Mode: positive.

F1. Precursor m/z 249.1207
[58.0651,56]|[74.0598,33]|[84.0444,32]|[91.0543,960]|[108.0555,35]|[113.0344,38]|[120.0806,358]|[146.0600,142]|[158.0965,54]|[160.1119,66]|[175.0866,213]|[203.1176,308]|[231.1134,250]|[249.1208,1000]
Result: Tentatively cyclo(L-Leu-L-4-Hyp), CC(C)CC1NC(=O)C2CC(O)CN2C1=O or a related isomer (C11H18N2O3, [M+Na]+). Likely class: Carboxylic acids and derivatives. This ion alone may not settle the call. Eluted at 0.9 min.
Peak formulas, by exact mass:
  249.1208: C11H18N2NaO3+ (precursor)
  175.0866: C10H11N2O+ (CH7NaO2 lost)
  160.1119: C11H14N+ (H4NNaO3 lost)
  158.0965: C11H12N+ (H6NNaO3 lost)
  146.0600: C9H8NO+
  120.0806: C8H10N+
  91.0543: C7H7+
  58.0651: C3H8N+

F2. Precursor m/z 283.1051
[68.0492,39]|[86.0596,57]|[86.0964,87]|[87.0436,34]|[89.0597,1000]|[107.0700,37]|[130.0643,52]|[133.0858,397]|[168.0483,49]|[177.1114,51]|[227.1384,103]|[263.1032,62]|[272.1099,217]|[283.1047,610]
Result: Tentatively cyclo(Phe-4-Hyp), O=C1C(Cc2ccccc2)N=C(O)C2CC(O)CN12 (C14H16N2O3, [M+Na]+). Likely class: Carboxylic acids and derivatives. This ion alone may not settle the call. Eluted at 0.9 min.
Peak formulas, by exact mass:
  283.1047: C14H16N2NaO3+ (precursor)
  130.0643: C9H8N+
  86.0964: C5H12N+
  86.0596: C4H8NO+

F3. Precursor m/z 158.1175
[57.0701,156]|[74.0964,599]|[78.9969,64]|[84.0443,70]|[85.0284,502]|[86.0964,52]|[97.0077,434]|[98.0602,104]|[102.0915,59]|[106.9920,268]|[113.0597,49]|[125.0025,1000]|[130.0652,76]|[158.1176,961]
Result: Likely formula C8H15NO2 ([M+H]+, ion C8H16NO2+). Eluted at 1.0 min.

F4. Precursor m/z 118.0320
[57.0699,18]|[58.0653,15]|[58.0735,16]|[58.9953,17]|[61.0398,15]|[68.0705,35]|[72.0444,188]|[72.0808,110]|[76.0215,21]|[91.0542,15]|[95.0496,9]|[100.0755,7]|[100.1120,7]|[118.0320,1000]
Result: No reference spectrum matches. No formula scored well. Precursor loses C2H2O to 76.0215. Low-mass fragments fit 72.0444 C3H6NO+, 58.0653 C3H8N+. Eluted at 1.6 min.

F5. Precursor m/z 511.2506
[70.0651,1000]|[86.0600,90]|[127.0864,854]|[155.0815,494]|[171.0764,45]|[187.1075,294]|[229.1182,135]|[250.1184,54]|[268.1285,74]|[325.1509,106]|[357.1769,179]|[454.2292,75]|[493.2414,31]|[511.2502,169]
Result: Tentatively CC(NC(=O)C1CCCN1C(=O)CNC(=O)C1CC(O)CN1C(=O)C1CCCN1C(=O)CN)C(=O)O or a related isomer (C22H34N6O8, [M+H]+). Likely class: Polypeptides. Eluted at 0.4 min.
Peak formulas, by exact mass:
  511.2502: C22H35N6O8+ (precursor)
  454.2292: C20H32N5O7+ (C2H3NO lost)
  357.1769: C15H25N4O6+
  325.1509: C14H21N4O5+
  268.1285: C12H18N3O4+
  250.1184: C12H16N3O3+
  229.1182: C10H17N2O4+
  187.1075: C8H15N2O3+
  171.0764: C7H11N2O3+
  155.0815: C7H11N2O2+
  127.0864: C6H11N2O+
  86.0600: C4H8NO+
  70.0651: C4H8N+
Chance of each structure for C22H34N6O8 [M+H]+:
  CC(NC(=O)C1CCCN1C(=O)CNC(=O)C1CC(O)CN1C(=O)C1CCCN1C(=O)CN)C(=O)O: 0.65
  not listed: 0.35

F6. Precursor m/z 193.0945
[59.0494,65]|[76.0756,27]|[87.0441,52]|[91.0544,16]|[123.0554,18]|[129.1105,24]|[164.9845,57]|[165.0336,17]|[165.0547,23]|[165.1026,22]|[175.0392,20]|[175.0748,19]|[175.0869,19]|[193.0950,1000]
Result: Ion formula C8H14N2NaO2+; adduct and structure open. This ion alone may not settle the call. Eluted at 0.5 min.

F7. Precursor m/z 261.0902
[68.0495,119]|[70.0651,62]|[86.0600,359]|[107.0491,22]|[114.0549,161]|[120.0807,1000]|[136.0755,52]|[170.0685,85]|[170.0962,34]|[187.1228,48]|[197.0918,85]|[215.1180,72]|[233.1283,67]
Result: Best ion formula, uncertain: C10H17N2O4S+. Eluted at 0.4 min.
Peak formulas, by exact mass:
  197.0918: C9H13N2O3+ (CH4OS lost)
  136.0755: C8H10NO+
  120.0807: C8H10N+
  114.0549: C5H8NO2+
  86.0600: C4H8NO+
  70.0651: C4H8N+
  68.0495: C4H6N+

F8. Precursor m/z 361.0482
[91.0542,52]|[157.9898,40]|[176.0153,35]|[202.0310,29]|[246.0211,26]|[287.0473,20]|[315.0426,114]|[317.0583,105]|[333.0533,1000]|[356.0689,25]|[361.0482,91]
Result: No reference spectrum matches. No formula scored well. Precursor loses CO to 333.0533, CO2 to 317.0583, CH2O2 to 315.0426. Low-mass fragments fit 91.0542 C7H7+. Eluted at 1.2 min.

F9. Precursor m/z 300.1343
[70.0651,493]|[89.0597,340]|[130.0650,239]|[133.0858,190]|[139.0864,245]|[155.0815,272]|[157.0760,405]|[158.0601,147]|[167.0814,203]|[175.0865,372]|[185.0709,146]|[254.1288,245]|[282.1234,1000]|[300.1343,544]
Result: Tentatively O=C1C2CC3(O)c4ccccc4NC3N2C(=O)C2CCCN12 or a related isomer (C16H17N3O3, [M+H]+). Likely class: Indoles and derivatives. Eluted at 1.7 min.
Peak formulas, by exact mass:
  300.1343: C16H18N3O3+ (precursor)
  282.1234: C16H16N3O2+ (H2O lost)
  254.1288: C15H16N3O+ (CH2O2 lost)
  185.0709: C11H9N2O+
  175.0865: C10H11N2O+
  167.0814: C8H11N2O2+
  158.0601: C10H8NO+
  157.0760: C10H9N2+
  155.0815: C7H11N2O2+
  139.0864: C7H11N2O+
  130.0650: C9H8N+
  70.0651: C4H8N+
Chance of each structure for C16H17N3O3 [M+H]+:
  O=C1C2CC3(O)c4ccccc4NC3N2C(=O)C2CCCN12: 0.52
  not listed: 0.48

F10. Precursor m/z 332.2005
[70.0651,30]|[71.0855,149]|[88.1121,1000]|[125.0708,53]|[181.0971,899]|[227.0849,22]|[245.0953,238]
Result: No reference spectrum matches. Candidate ion formulas, none certain: C15H30N3O3S+ (96% of fragment height). If right, neutral C15H29N3O3S, [M+H]+. Assuming C15H30N3O3S+: assigned ions: 245.0953 C10H17N2O3S+, 181.0971 C9H13N2O2+, 125.0708 C6H9N2O+, 88.1121 C5H14N+, 71.0855 C5H11+. Eluted at 0.5 min.

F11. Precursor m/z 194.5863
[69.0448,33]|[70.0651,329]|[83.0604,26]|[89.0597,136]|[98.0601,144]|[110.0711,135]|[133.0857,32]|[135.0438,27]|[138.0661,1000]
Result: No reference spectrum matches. No formula scored well. Eluted at 0.6 min.

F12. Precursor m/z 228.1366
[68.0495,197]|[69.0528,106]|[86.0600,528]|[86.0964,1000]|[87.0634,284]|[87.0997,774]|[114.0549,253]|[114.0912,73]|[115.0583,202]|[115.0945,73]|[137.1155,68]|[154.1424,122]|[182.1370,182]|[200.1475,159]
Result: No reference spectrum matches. No formula scored well. Low-mass fragments fit 114.0912 C6H12NO+, 86.0964 C5H12N+, 86.0600 C4H8NO+, 68.0495 C4H6N+. Eluted at 1.0 min.

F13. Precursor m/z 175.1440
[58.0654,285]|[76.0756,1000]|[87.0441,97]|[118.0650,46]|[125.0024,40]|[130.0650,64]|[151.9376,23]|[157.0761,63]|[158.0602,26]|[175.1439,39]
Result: Likely formula C8H18N2O2 ([M+H]+, ion C8H19N2O2+). Eluted at 0.6 min.
Peak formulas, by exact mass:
  175.1439: C8H19N2O2+ (precursor)
  87.0441: C4H7O2+ (C4H12N2 lost)
  76.0756: C3H10NO+ (C5H9NO lost)
  58.0654: C3H8N+

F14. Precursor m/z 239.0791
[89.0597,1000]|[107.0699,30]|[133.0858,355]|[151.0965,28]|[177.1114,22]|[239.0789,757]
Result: Tentatively N-Acetyl-beta-oxotryptamine, CC(=O)NCC(=O)c1c[nH]c2ccccc12 (C12H12N2O2, [M+Na]+). This ion alone may not settle the call. Eluted at 1.2 min.

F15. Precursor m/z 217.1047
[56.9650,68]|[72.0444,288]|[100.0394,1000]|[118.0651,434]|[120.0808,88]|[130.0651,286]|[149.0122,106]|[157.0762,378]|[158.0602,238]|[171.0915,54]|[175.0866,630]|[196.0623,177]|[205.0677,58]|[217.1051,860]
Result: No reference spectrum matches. No formula scored well. Low-mass fragments fit 120.0808 C8H10N+, 118.0651 C8H8N+, 72.0444 C3H6NO+. Eluted at 1.5 min.

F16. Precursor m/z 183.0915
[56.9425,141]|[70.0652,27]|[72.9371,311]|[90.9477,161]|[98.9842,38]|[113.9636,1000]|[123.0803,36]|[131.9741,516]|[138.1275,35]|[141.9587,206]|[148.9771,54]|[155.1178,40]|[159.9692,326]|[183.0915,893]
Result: Likely inorganic or metal-containing ion. Eluted at 1.3 min.

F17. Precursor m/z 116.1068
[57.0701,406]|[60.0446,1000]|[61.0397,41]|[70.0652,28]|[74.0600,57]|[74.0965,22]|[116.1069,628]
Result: Best ion formula, uncertain: C6H14NO+. Eluted at 1.2 min.
Peak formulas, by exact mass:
  116.1069: C6H14NO+ (precursor)
  74.0600: C3H8NO+ (C3H6 lost)
  60.0446: C2H6NO+ (C4H8 lost)
  57.0701: C4H9+ (C2H5NO lost)
Chance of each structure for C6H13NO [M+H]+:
  N-(2-Methylpropyl)acetamide, CC(=O)NCC(C)C: 0.11
  not listed: 0.89

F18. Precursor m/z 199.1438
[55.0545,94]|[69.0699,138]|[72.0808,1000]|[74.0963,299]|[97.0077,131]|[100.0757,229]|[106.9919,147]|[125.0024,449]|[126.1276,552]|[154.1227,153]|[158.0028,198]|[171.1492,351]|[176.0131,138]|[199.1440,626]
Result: Best ion formula, uncertain: C10H19N2O2+. Eluted at 1.9 min.
Peak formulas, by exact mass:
  199.1440: C10H19N2O2+ (precursor)
  171.1492: C9H19N2O+ (CO lost)
  154.1227: C9H16NO+ (CH3NO lost)
  126.1276: C8H16N+ (C2H3NO2 lost)
  100.0757: C5H10NO+ (C5H9NO lost)
  74.0963: C4H12N+
  72.0808: C4H10N+
  69.0699: C5H9+
  55.0545: C4H7+
Chance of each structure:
  3,6-Diisopropylpiperazine-2,5-dione, CC(C)C1NC(=O)C(C(C)C)NC1=O as [M+H]+: 0.35
  Valylvaline, CC(C)C(N)C(=O)NC(C(=O)O)C(C)C as [M+H-H2O]+: 0.04
  3-ethyl-3-methyl-6-propan-2-ylpiperazine-2,5-dione, CCC1(C)NC(=O)C(C(C)C)NC1=O as [M+H]+: 0.04
  not listed: 0.57

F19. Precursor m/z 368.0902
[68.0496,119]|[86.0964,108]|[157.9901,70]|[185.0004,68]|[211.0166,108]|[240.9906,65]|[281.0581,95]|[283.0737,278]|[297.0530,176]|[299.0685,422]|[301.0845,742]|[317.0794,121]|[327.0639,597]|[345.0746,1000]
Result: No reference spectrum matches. No formula scored well. Low-mass fragments fit 86.0964 C5H12N+, 68.0496 C4H6N+. Eluted at 1.0 min.

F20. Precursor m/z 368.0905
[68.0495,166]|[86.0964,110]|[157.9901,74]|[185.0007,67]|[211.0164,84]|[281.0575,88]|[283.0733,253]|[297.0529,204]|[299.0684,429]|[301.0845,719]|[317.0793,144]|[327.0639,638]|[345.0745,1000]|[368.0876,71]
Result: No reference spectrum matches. No formula scored well. Low-mass fragments fit 86.0964 C5H12N+, 68.0495 C4H6N+. Eluted at 0.6 min.

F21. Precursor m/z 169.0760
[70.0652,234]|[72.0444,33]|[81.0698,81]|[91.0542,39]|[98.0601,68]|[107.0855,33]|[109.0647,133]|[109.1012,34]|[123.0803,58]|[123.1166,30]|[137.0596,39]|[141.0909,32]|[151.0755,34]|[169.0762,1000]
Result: Best ion formula, uncertain: C11H9N2+. This spectrum alone may not be enough to confirm it. Eluted at 1.8 min.

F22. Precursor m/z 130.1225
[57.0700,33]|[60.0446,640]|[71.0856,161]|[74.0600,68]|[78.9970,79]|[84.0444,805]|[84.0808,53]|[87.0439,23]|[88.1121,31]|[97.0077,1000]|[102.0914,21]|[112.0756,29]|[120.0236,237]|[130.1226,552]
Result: Likely formula C7H15NO ([M+H]+, ion C7H16NO+). Some main peaks are unassigned, so the spectrum may be mixed. Eluted at 1.4 min.

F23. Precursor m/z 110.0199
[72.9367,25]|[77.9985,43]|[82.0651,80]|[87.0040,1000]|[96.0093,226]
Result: Probably not a sample metabolite as such: magnesium adduct ion, MgC2H4N3O+. This scan alone may not settle the call. Eluted at 0.9 min.

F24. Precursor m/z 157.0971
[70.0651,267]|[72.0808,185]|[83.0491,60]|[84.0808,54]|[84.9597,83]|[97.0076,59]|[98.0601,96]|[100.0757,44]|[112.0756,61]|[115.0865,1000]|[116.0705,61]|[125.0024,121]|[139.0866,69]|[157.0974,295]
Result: Likely formula C7H12N2O2 ([M+H]+, ion C7H13N2O2+). Eluted at 0.4 min.
Peak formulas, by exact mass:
  157.0974: C7H13N2O2+ (precursor)
  139.0866: C7H11N2O+ (H2O lost)
  116.0705: C5H10NO2+ (C2H3N lost)
  115.0865: C5H11N2O+ (C2H2O lost)
  112.0756: C6H10NO+ (CH3NO lost)
  100.0757: C5H10NO+ (C2H3NO lost)
  98.0601: C5H8NO+ (C2H5NO lost)
  84.0808: C5H10N+ (C2H3NO2 lost)
  83.0491: C5H7O+ (C2H6N2O lost)
  72.0808: C4H10N+ (C3H3NO2 lost)
  70.0651: C4H8N+ (C3H5NO2 lost)

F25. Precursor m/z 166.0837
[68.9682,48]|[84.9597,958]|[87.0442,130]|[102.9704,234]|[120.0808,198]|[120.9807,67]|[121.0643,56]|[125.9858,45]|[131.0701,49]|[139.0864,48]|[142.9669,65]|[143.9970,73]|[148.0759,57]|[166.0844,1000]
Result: Ion formula C7H13NNaO2+; adduct and structure open. This ion alone may not settle the call. Eluted at 0.6 min.

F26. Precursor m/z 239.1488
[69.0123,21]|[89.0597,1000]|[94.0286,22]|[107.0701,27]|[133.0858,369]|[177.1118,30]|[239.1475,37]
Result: [M+H]+ of C10H22O6, probably pentaethylene glycol, OCCOCCOCCOCCOCCO. Likely class: Organooxygen compounds. Eluted at 1.5 min.
Peak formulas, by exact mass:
  239.1475: C10H23O6+ (precursor)
  133.0858: C6H13O3+ from *CCOCCOCCO
  89.0597: C4H9O2+ from *CCOCCO
Chance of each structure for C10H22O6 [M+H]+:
  pentaethylene glycol, OCCOCCOCCOCCOCCO: 0.89
  not listed: 0.11

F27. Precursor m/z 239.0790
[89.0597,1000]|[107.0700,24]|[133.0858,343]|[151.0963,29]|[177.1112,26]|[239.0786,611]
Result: Tentatively N-Acetyl-beta-oxotryptamine, CC(=O)NCC(=O)c1c[nH]c2ccccc12 (C12H12N2O2, [M+Na]+). This ion alone may not settle the call. Eluted at 0.6 min.

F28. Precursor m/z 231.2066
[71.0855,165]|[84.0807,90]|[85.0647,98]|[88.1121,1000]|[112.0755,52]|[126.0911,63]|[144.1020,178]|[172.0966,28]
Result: Likely formula C12H26N2O2 ([M+H]+, ion C12H27N2O2+). Eluted at 0.4 min.
Peak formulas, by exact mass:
  144.1020: C7H14NO2+ (C5H13N lost)
  126.0911: C7H12NO+
  112.0755: C6H10NO+
  88.1121: C5H14N+
  85.0647: C5H9O+
  84.0807: C5H10N+
  71.0855: C5H11+

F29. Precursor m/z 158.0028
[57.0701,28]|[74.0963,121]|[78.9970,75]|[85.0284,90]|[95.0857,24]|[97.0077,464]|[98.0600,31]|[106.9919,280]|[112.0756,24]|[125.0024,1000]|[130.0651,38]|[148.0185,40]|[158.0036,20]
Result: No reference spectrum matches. No formula scored well. Low-mass fragments fit 85.0284 C4H5O2+. Eluted at 1.8 min.

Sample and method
Source given for the study: community of bacterial strains
MS platform: Q Exactive Plus
Preparation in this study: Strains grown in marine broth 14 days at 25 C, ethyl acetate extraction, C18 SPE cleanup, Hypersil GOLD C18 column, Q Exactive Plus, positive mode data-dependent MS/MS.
Method: Q Exactive Plus, C18, positive mode
Extract: ethyl acetate
Setting: sponge inner cup
Medium: marine broth
Material: bacterial culture ethyl acetate extract
Study: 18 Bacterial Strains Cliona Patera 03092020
Tags: bacteria, marine, cliona patera
MassIVE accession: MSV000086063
